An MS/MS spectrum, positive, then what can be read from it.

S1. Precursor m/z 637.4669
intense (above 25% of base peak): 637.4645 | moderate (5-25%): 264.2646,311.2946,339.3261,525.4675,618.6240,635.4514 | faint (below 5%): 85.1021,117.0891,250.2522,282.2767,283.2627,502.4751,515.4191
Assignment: No confident match or formula. Observed at 8.3 min.

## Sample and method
Species: Homo sapiens
Instrument: maXis
Study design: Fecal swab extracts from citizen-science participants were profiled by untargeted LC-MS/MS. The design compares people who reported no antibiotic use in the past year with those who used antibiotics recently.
This injection: method: RP C18 LC-MS/MS positive, maXis qTOF; extract: 90% ethanol; material: feces (swab extract)
Dataset: AMG 500 antibiotics 09222016
